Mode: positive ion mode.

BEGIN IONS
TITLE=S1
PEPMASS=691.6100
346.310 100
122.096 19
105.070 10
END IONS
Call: The ion at 346.310 would be the monomer if this is a proton-bound dimer. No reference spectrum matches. Formula: undetermined. By mass alone: 122.096 C8H12N+, 105.070 C8H9+. Elutes at 17.2 min.

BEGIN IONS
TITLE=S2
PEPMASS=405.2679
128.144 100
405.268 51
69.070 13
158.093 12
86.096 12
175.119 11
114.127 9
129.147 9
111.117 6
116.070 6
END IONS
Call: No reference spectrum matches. Formula: undetermined. By mass alone: 128.144 C8H18N+, 116.070 C5H10NO2+, 114.127 C7H16N+, 111.117 C8H15+, 86.096 C5H12N+, 69.070 C5H9+. Elutes at 17.6 min.

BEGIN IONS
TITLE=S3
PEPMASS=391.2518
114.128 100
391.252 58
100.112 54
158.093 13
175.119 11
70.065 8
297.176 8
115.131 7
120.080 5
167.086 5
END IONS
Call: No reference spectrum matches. Formula: undetermined. By mass alone: 167.086 C13H11+, 158.093 C6H12N3O2+, 120.080 C8H10N+, 114.128 C7H16N+, 100.112 C6H14N+, 70.065 C4H8N+. Elutes at 15.9 min.

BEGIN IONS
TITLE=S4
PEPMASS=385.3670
105.070 100 C8H9+
83.085 33 C6H11+
349.347 28 C24H45O+ (loss of 2 H2O)
97.102 26 C7H13+
95.086 26 C7H11+
135.117 19 C10H15+
122.097 17
107.086 16 C8H11+
69.070 14 C5H9+
331.335 12
END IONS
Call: Tentative composition C24H49O3+. Confidence 0.76. Elutes at 18.4 min.
Candidates for C24H48O3 [M+H]+, with the chance of each: 24-hydroxytetracosanoate, O=C(O)CCCCCCCCCCCCCCCCCCCCCCCO: 13%; 5-hydroxytetracosanoic acid, CCCCCCCCCCCCCCCCCCCC(O)CCCC(=O)O: 6%; hydroxytetracosanoate, CCCCCCCCCCCCCCCCCCCCCCC(O)C(=O)O: 4%; something else: 77%

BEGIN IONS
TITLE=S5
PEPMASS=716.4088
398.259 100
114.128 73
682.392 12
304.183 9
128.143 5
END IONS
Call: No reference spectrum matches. Formula: undetermined. By mass alone: 128.143 C8H18N+, 114.128 C7H16N+. Elutes at 16.8 min.

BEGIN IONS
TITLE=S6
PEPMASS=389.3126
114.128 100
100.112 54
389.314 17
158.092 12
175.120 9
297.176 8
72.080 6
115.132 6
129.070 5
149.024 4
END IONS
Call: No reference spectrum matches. Formula: undetermined. By mass alone: 158.092 C6H12N3O2+, 129.070 C10H9+, 114.128 C7H16N+, 100.112 C6H14N+, 72.080 C4H10N+. Elutes at 14.9 min.

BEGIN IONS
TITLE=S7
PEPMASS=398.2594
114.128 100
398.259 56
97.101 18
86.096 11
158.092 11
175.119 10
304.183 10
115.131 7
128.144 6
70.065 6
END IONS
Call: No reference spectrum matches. Formula: undetermined. By mass alone: 158.092 C6H12N3O2+, 128.144 C8H18N+, 114.128 C7H16N+, 97.101 C7H13+, 86.096 C5H12N+, 70.065 C4H8N+. Elutes at 15.2 min.

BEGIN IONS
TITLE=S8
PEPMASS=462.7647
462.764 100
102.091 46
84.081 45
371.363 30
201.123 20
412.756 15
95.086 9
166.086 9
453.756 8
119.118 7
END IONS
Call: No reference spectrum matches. Formula: undetermined. By mass alone: 166.086 C9H12NO2+, 119.118 C5H15N2O+, 102.091 C5H12NO+, 95.086 C7H11+, 84.081 C5H10N+. Elutes at 14.2 min.

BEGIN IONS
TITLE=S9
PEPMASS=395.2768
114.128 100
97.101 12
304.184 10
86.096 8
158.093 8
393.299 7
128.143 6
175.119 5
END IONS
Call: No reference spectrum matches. Formula: undetermined. By mass alone: 128.143 C8H18N+, 114.128 C7H16N+, 97.101 C7H13+, 86.096 C5H12N+. Elutes at 16.9 min.

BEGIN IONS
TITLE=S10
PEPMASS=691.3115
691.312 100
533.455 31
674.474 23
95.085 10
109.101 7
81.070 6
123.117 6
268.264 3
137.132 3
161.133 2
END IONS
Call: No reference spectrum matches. Formula: undetermined. By mass alone: 137.132 C10H17+, 123.117 C9H15+, 109.101 C8H13+, 95.085 C7H11+, 81.070 C6H9+. Elutes at 16.9 min.

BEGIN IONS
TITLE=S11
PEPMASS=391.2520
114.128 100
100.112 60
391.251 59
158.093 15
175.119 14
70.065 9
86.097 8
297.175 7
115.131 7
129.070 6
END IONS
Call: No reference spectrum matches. Formula candidates: C21H35N4OS+ (score 0.15, explains 64%). By mass alone: 158.093 C6H12N3O2+, 129.070 C10H9+, 114.128 C7H16N+, 100.112 C6H14N+, 86.097 C5H12N+, 70.065 C4H8N+. Elutes at 13.4 min.

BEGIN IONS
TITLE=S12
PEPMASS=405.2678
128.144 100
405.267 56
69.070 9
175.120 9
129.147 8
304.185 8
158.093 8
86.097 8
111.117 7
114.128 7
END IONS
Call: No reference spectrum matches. Formula: undetermined. By mass alone: 128.144 C8H18N+, 114.128 C7H16N+, 111.117 C8H15+, 86.097 C5H12N+, 69.070 C5H9+. Elutes at 14.0 min.

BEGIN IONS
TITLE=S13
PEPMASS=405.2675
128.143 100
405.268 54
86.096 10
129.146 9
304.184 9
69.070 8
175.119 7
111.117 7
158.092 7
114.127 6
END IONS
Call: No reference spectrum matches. Formula candidates: C22H37N4OS+ (score 0.21, explains 72%). By mass alone: 158.092 C6H12N3O2+, 128.143 C8H18N+, 114.127 C7H16N+, 111.117 C8H15+, 86.096 C5H12N+, 69.070 C5H9+. Elutes at 16.0 min.

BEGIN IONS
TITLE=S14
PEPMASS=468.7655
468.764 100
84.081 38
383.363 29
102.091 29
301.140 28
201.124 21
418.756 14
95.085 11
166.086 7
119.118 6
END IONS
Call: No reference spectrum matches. Formula: undetermined. By mass alone: 166.086 C9H12NO2+, 119.118 C5H15N2O+, 102.091 C5H12NO+, 95.085 C7H11+, 84.081 C5H10N+. Elutes at 13.9 min.

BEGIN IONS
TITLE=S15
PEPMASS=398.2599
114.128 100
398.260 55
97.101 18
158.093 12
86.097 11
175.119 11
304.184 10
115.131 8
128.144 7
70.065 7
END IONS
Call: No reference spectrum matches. Formula: undetermined. By mass alone: 128.144 C8H18N+, 114.128 C7H16N+, 97.101 C7H13+, 86.097 C5H12N+, 70.065 C4H8N+. Elutes at 14.5 min.

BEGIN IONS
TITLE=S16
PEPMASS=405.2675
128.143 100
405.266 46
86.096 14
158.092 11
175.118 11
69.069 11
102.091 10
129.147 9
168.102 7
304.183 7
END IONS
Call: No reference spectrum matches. Formula: undetermined. By mass alone: 158.092 C6H12N3O2+, 128.143 C8H18N+, 102.091 C5H12NO+, 86.096 C5H12N+. Elutes at 12.2 min.

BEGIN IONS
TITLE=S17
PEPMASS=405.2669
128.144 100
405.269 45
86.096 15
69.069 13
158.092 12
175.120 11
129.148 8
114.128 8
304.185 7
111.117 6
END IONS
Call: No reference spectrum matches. Formula: undetermined. By mass alone: 158.092 C6H12N3O2+, 128.144 C8H18N+, 86.096 C5H12N+, 69.069 C5H9+. Elutes at 16.6 min.

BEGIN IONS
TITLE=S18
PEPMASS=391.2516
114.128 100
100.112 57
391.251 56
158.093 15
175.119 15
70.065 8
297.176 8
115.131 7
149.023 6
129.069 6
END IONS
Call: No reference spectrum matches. Formula: undetermined. By mass alone: 158.093 C6H12N3O2+, 114.128 C7H16N+, 100.112 C6H14N+, 70.065 C4H8N+. Elutes at 17.4 min.

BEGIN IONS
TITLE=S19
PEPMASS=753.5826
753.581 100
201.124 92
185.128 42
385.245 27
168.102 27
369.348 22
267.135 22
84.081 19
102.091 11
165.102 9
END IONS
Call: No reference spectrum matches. Formula candidates: C39H81N2O11+ (score 0.17, explains 100%). By mass alone: 165.102 C9H13N2O+, 102.091 C5H12NO+, 84.081 C5H10N+. Elutes at 12.6 min.

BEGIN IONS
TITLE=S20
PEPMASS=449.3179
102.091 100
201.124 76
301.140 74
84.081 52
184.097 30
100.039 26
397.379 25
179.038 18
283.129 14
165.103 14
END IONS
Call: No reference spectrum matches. Formula: undetermined. By mass alone: 102.091 C5H12NO+, 100.039 C4H6NO2+, 84.081 C5H10N+. Elutes at 14.3 min.

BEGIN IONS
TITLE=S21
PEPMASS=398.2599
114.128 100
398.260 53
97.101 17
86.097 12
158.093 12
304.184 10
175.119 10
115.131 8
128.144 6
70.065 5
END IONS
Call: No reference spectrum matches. Formula: undetermined. By mass alone: 128.144 C8H18N+, 114.128 C7H16N+, 97.101 C7H13+, 86.097 C5H12N+, 70.065 C4H8N+. Elutes at 13.1 min.

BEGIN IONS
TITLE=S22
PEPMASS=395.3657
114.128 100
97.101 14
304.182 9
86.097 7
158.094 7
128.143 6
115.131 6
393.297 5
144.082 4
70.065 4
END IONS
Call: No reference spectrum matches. Formula: undetermined. By mass alone: 128.143 C8H18N+, 114.128 C7H16N+, 97.101 C7H13+. Elutes at 17.4 min.

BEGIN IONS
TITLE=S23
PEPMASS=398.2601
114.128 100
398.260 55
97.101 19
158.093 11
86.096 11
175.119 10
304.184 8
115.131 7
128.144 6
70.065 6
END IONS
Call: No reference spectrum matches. Formula: undetermined. By mass alone: 158.093 C6H12N3O2+, 128.144 C8H18N+, 114.128 C7H16N+, 97.101 C7H13+, 86.096 C5H12N+, 70.065 C4H8N+. Elutes at 14.0 min.

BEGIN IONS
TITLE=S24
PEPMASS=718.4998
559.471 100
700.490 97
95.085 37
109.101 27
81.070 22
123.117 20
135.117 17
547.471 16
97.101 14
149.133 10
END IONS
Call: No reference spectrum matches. Formula candidates: C38H73NO9P+ (score 0.64, explains 100%); C40H68N3O8+ (score 0.34, explains 100%). If right, neutral C38H72NO9P, [M+H]+. Under C38H73NO9P+: fragments: 700.490 C38H71NO8P+, 559.471 C36H63O4+, 547.471 C35H63O4+, 149.133 C11H17+, 135.117 C10H15+, 123.117 C9H15+, 109.101 C8H13+, 97.101 C7H13+, 95.085 C7H11+, 81.070 C6H9+. Mass differences fit H2O to 700.490. Elutes at 17.1 min.

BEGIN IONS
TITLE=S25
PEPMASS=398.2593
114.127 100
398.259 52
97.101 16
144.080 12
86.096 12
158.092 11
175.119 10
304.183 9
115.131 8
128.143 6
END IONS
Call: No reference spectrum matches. Formula: undetermined. By mass alone: 158.092 C6H12N3O2+, 144.080 C10H10N+, 128.143 C8H18N+, 114.127 C7H16N+, 86.096 C5H12N+. Elutes at 17.5 min.

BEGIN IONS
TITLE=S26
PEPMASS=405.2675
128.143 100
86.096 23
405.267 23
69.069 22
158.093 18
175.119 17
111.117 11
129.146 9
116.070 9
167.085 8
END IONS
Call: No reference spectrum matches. Formula: undetermined. By mass alone: 128.143 C8H18N+, 116.070 C5H10NO2+, 111.117 C8H15+, 86.096 C5H12N+, 69.069 C5H9+. Elutes at 15.5 min.

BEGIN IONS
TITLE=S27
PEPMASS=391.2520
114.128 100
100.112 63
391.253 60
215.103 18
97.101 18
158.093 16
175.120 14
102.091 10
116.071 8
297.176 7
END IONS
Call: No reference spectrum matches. Formula: undetermined. By mass alone: 158.093 C6H12N3O2+, 116.071 C5H10NO2+, 114.128 C7H16N+, 102.091 C5H12NO+, 100.112 C6H14N+, 97.101 C7H13+. Elutes at 14.4 min.

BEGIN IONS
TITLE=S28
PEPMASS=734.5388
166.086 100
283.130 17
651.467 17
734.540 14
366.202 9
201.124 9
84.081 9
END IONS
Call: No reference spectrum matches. Formula: undetermined. By mass alone: 166.086 C9H12NO2+, 84.081 C5H10N+. Elutes at 14.0 min.

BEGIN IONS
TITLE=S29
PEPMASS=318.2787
105.070 100 C8H9+
318.279 52 C21H36NO+ precursor
END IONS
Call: Composition C21H36NO+; not identified further. Likely class: Fatty Acyls. A better scan would help confirm this. Confidence 0.98. Elutes at 15.7 min.

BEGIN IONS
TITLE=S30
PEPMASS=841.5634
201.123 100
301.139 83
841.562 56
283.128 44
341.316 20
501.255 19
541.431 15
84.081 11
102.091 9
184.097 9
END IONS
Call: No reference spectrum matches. Formula: undetermined. By mass alone: 102.091 C5H12NO+, 84.081 C5H10N+. Elutes at 12.1 min.

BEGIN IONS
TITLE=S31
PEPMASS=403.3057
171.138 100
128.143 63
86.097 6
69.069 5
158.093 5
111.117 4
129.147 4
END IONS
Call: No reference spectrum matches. Formula candidates: C23H39N4O2+ (score 0.55, explains 86%). If right, neutral C23H38N4O2, [M+H]+. Under C23H39N4O2+: main product ions: 171.138 C10H19O2+, 158.093 C6H12N3O2+, 128.143 C8H18N+, 111.117 C8H15+, 86.097 C5H12N+, 69.069 C5H9+. Elutes at 16.3 min.

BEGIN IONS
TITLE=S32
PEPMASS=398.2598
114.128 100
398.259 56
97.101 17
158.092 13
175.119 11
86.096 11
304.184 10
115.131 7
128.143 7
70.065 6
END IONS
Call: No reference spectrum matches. Formula: undetermined. By mass alone: 158.092 C6H12N3O2+, 128.143 C8H18N+, 114.128 C7H16N+, 97.101 C7H13+, 86.096 C5H12N+, 70.065 C4H8N+. Elutes at 12.2 min.

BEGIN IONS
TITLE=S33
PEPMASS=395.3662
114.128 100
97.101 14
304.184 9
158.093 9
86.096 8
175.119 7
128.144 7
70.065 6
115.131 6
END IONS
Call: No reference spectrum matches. Formula: undetermined. By mass alone: 114.128 C7H16N+, 97.101 C7H13+, 86.096 C5H12N+, 70.065 C4H8N+. Elutes at 14.8 min.

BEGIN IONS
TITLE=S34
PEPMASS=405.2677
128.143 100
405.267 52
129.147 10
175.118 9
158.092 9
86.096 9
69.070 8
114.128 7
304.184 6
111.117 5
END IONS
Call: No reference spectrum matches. Formula candidates: C22H37N4OS+ (score 0.08, explains 70%). By mass alone: 158.092 C6H12N3O2+, 128.143 C8H18N+, 114.128 C7H16N+, 111.117 C8H15+, 86.096 C5H12N+, 69.070 C5H9+. Elutes at 14.7 min.

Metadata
Sample origin: Pseudoalteromonas
Instrument: impact II
Preparation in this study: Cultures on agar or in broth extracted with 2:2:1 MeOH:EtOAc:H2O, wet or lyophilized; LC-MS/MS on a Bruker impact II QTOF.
Extract: Lyophilized
Medium: broth
Strain: Cnat2-18
Data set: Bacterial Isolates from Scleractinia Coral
